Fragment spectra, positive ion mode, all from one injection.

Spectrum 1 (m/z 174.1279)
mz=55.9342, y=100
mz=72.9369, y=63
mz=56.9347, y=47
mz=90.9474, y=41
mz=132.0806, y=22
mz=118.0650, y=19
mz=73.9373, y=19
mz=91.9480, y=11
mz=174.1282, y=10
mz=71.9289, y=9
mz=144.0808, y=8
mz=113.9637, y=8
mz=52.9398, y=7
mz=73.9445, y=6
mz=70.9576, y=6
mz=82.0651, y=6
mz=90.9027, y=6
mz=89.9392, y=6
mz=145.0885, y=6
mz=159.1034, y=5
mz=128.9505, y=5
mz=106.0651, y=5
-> Best ion formula, uncertain: C12H16N+. The call may need more than this one scan. Some main peaks are unassigned, so the spectrum may be mixed. Elutes at 1155 s.

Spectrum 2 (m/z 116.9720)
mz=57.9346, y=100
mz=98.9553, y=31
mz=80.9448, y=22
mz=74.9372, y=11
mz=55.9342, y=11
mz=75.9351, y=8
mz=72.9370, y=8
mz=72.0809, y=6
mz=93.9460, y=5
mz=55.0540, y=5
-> Likely inorganic or metal-containing ion. (p = 0.80). Elutes at 1158 s.

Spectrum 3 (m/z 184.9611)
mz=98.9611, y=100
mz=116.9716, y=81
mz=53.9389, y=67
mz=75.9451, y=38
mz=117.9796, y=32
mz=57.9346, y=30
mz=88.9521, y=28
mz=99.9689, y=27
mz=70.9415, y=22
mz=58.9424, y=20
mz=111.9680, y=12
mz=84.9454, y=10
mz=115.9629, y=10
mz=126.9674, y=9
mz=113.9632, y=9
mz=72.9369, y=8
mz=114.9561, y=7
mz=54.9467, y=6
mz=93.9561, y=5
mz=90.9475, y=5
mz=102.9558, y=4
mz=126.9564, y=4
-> Likely inorganic or metal-containing ion. (p = 0.80). Elutes at 1158 s.

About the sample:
Species: Piper
MS platform: Orbitrap ID-X
Study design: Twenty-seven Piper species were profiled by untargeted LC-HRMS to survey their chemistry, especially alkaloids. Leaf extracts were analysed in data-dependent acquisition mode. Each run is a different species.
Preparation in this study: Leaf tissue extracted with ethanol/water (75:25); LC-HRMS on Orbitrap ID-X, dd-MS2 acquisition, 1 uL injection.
Run details: material: leaf; extract: ethanol/water 75:25; method: LC-HRMS Orbitrap ID-X, dd-MS2, 1 uL injection
Project: Piper Plants LC-HRMS Screening
